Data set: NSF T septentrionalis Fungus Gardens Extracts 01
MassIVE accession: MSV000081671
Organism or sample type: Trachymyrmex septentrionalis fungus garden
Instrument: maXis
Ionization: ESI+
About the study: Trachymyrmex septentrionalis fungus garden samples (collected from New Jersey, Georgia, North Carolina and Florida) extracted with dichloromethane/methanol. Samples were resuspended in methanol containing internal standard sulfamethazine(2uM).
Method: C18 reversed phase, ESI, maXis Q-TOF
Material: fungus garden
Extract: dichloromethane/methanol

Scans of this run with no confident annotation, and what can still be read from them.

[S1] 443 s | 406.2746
169.995 [7]
191.144 [87] [C13H19O+]
191.188 [6]
192.156 [15]
207.032 [5]
232.111 [7] [C17H14N+]
239.142 [100] [C17H19O+]
240.146 [20]
240.183 [5]
251.172 [6]
270.023 [7]
327.174 [6]
332.842 [7]
373.140 [7]
Result: Best ion formula, uncertain: C27H36NO2+. This scan alone may not settle the call.

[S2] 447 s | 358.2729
163.120 [7]
187.073 [5]
190.101 [9]
191.143 [100] [C13H19O+]
192.147 [27]
195.124 [6]
200.101 [6]
208.118 [5]
221.868 [8]
259.160 [5]
259.209 [6]
309.130 [6]
343.152 [6]
345.987 [5]
Result: Best ion formula, uncertain: C23H36NO2+. This scan alone may not settle the call.

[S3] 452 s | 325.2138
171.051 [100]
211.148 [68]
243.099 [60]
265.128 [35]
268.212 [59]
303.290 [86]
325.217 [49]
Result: Ion formula C20H30NaO2+; adduct and structure open. This ion alone may not settle the call. Some main peaks are unassigned, so the spectrum may be mixed.

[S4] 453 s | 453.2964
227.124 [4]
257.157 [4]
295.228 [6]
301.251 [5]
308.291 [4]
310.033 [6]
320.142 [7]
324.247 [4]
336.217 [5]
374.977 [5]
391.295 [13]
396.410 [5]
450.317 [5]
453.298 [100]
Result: Ion formula C27H42NaO4+; adduct and structure open. This ion alone may not settle the call.

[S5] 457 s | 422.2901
208.129 [4]
209.120 [12] [C15H15N+•]
224.042 [5]
229.190 [3]
250.143 [100] [C14H20NO3+]
251.147 [9]
261.219 [3]
265.031 [4]
310.167 [15]
359.182 [6]
377.194 [7]
378.208 [3]
387.191 [4]
422.288 [22] [C24H40NO5+ (precursor)]
Result: Best ion formula, uncertain: C24H40NO5+.

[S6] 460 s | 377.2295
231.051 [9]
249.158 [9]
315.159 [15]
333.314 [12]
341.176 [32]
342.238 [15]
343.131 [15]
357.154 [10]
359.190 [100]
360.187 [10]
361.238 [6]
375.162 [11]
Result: Best ion formula, uncertain: C20H34NaO5+. This spectrum alone may not be enough to confirm it. Some main peaks are unassigned, so the spectrum may be mixed.

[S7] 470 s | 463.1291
167.993 [25] [C4H4F2NO2S+]
196.109 [14]
223.065 [25] [C11H13NO2S+•]
225.044 [72]
265.161 [15]
266.999 [21]
281.044 [19]
282.062 [13]
285.008 [28] [C12H6F3NO2S+•]
299.063 [100]
301.059 [18] [C16H8F3N2O+]
355.069 [13]
359.025 [13]
375.206 [12]
Result: Best ion formula, uncertain: C23H22F3N2O3S+.

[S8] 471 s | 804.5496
443.257 [11] [C23H40O6P+]
502.327 [11]
599.512 [22]
600.547 [10]
619.466 [10]
621.488 [100]
622.483 [54]
623.497 [29]
717.443 [24] [C39H67NaO8P+ (loss of C5H13N)]
745.481 [56]
746.481 [39] [C41H72NaO8P+•]
747.410 [12]
747.480 [11] [C40H71NNaO8P+•]
804.549 [54]
Result: Likely the lipid PC 36:4 (C44H80NO8P, [M+Na]+).

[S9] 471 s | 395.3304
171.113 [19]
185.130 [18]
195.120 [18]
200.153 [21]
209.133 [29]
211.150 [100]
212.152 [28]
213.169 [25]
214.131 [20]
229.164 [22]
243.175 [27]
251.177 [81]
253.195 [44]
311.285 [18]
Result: Best ion formula, uncertain: C28H43O+. Some main peaks are unassigned, so the spectrum may be mixed.

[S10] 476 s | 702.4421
193.122 [14] [C12H17O2+]
211.133 [100] [C12H19O3+]
212.136 [9]
229.143 [98] [C12H21O4+]
230.146 [15]
311.222 [10] [C18H31O4+]
321.167 [14]
329.232 [24] [C18H33O5+]
339.181 [27] [C18H27O6+]
357.191 [22] [C18H29O7+]
421.257 [14] [C24H37O6+]
439.270 [30] [C24H39O7+]
440.272 [13]
457.280 [29] [C24H41O8+]
Result: Likely formula C36H60O12 ([M+NH4]+, ion C36H64NO12+).

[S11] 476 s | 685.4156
193.119 [8]
211.132 [100] [C12H19O3+]
212.134 [18]
221.081 [8] [C12H13O4+]
229.144 [54] [C12H21O4+]
230.148 [9]
293.172 [7]
321.176 [9]
329.228 [6]
339.182 [16]
357.190 [6] [C18H29O7+]
421.257 [7] [C24H37O6+]
439.266 [13]
457.278 [8] [C24H41O8+]
Result: Best ion formula, uncertain: C36H61O12+. This ion alone may not settle the call.

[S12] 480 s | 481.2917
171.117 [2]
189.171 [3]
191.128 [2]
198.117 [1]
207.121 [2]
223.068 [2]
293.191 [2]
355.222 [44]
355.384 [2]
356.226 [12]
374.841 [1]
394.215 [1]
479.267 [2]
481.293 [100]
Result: Best ion formula, uncertain: C28H42NaO5+. This scan alone may not settle the call.

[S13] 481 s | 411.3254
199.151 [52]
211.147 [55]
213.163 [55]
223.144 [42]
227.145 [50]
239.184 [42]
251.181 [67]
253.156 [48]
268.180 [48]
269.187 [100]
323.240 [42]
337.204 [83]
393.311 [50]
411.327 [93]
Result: Best ion formula, uncertain: C28H43O2+. Some main peaks are unassigned, so the spectrum may be mixed.

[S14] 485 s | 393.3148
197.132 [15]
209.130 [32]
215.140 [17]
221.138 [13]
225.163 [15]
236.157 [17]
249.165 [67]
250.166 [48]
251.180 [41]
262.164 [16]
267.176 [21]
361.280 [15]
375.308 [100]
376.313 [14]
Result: Best ion formula, uncertain: C28H41O+.

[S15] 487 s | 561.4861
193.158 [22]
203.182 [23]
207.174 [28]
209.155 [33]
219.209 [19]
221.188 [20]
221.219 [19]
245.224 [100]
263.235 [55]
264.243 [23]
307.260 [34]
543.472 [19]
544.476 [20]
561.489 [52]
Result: Ion formula C36H65O4+; adduct and structure open.

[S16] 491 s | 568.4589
209.096 [13] [C15H13O+]
291.154 [14]
311.238 [13]
311.295 [25] [C20H39O2+]
331.210 [15] [C17H31O6+]
368.351 [100] [C23H46NO2+]
369.353 [19]
370.353 [17]
401.253 [11]
423.270 [15]
449.209 [11]
502.331 [11]
543.364 [11]
568.454 [17] [C33H62NO6+ (precursor)]
Result: Best ion formula, uncertain: C33H62NO6+. This scan alone may not settle the call.

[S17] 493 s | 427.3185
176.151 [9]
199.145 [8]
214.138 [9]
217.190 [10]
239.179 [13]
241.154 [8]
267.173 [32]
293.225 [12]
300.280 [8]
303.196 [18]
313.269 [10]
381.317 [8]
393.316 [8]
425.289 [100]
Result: Best ion formula, uncertain: C28H43O3+. This scan alone may not settle the call.

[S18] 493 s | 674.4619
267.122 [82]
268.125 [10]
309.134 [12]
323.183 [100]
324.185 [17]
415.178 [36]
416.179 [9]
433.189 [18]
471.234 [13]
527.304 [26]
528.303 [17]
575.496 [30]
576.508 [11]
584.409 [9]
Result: Best ion formula, uncertain: C39H64NO8+. This ion alone may not settle the call.

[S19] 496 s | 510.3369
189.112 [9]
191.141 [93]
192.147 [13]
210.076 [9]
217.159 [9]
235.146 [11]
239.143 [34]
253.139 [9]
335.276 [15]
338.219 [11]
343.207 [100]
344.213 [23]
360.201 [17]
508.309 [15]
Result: Best ion formula, uncertain: C35H44NO2+. This scan alone may not settle the call.

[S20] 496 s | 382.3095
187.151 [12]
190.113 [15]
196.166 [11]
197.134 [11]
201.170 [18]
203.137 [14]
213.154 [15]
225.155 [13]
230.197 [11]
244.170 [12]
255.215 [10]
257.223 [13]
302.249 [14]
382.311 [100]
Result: Best ion formula, uncertain: C26H40NO+. This scan alone may not settle the call.

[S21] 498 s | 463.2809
173.093 [3] [C10H14NaO+]
190.130 [2]
243.204 [2]
274.174 [3]
350.187 [2]
355.224 [40] [C21H32NaO3+]
356.227 [15]
357.242 [2] [C23H33O3+]
359.256 [2]
368.194 [2]
373.231 [4]
429.280 [3]
448.229 [2]
463.282 [100] [C28H40NaO4+ (precursor)]
Result: Best ion formula, uncertain: C28H40NaO4+. This scan alone may not settle the call.
Candidates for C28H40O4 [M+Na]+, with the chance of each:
  Jiangxienone, CC(C)C(C)C=CC(C)C1CCC2C(=CC(=O)OC3(C)CCC=CC3=O)C(=O)CCC21C 0.29
  not listed 0.71

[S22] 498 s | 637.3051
239.044 [4]
283.107 [2]
295.111 [2]
337.027 [23]
393.086 [33] [C15H23O8P2+]
394.088 [7]
469.117 [10] [C21H27O8P2+]
470.126 [3]
525.180 [43] [C25H35O8P2+]
526.182 [14]
581.241 [100] [C29H43O8P2+ (loss of C4H8)]
582.243 [30]
583.252 [7]
637.306 [9] [C33H51O8P2+ (precursor)]
Result: Best ion formula, uncertain: C33H51O8P2+.
Candidates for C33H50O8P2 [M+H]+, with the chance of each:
  CC(C)(C)c1ccc(OP2(=O)OCC3(CO2)COP(=O)(Oc2ccc(C(C)(C)C)cc2C(C)(C)C)OC3)c(C(C)(C)C)c1 0.47
  not listed 0.53

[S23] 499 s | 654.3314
295.111 [1]
337.021 [5]
393.086 [15] [C15H23O8P2+]
394.087 [1]
469.121 [1]
525.180 [24] [C25H35O8P2+]
526.180 [6]
527.203 [2]
581.241 [100] [C29H43O8P2+ (loss of C4H11N)]
582.247 [33]
583.246 [7]
637.304 [35] [C33H51O8P2+ (loss of NH3)]
638.303 [15]
639.306 [3]
Result: Best ion formula, uncertain: C33H54NO8P2+. This spectrum alone may not be enough to confirm it.
Candidates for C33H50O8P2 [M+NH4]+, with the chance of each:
  CC(C)(C)c1ccc(OP2(=O)OCC3(CO2)COP(=O)(Oc2ccc(C(C)(C)C)cc2C(C)(C)C)OC3)c(C(C)(C)C)c1 0.34
  not listed 0.66

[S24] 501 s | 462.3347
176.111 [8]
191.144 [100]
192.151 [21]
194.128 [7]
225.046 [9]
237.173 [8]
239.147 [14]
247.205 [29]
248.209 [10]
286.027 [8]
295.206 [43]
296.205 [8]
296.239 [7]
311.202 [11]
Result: Best ion formula, uncertain: C31H44NO2+. This scan alone may not settle the call.

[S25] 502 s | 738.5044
184.069 [9]
306.276 [8]
502.330 [9] [C26H49NO6P+]
575.496 [34]
576.501 [11]
597.483 [47]
598.495 [37] [C35H69NO4P+]
599.502 [100] [C39H67O4+]
600.500 [19] [C38H66NO4+]
601.517 [53] [C39H69O4+]
615.492 [12] [C39H68O3P+]
695.462 [33] [C39H68O8P+ (loss of C2H5N)]
697.475 [10]
735.520 [10]
Result: Best ion formula, uncertain: C41H73NO8P+.

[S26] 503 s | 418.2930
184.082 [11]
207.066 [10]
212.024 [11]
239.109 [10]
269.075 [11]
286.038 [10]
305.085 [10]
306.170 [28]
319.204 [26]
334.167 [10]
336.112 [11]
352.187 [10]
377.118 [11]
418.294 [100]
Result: Best ion formula, uncertain: C25H40NO4+. This scan alone may not settle the call.

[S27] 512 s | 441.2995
183.113 [6]
185.131 [9] [C14H17+]
189.094 [8]
191.106 [22] [C12H15O2+]
199.148 [9] [C15H19+]
203.141 [8]
217.160 [16]
219.209 [16]
220.213 [7]
231.138 [12] [C15H19O2+]
245.153 [15] [C16H21O2+]
259.169 [6] [C17H23O2+]
315.231 [100] [C21H31O2+]
316.240 [18] [C21H32O2+•]
Result: Likely formula C28H40O4 ([M+H]+, ion C28H41O4+).
Candidates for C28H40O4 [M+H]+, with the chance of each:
  Jiangxienone, CC(C)C(C)C=CC(C)C1CCC2C(=CC(=O)OC3(C)CCC=CC3=O)C(=O)CCC21C 0.15
  not listed 0.85

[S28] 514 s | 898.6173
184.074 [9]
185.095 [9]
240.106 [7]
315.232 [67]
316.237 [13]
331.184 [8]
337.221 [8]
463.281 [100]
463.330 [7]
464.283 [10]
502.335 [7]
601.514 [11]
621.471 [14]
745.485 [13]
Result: Best ion formula, uncertain: C56H84NO8+. This ion alone may not settle the call.

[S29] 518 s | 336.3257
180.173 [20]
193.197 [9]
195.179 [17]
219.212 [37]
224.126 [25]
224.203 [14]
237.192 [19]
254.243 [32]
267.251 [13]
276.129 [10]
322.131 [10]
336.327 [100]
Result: Ion formula C22H42NO+; adduct and structure open. This scan alone may not settle the call.
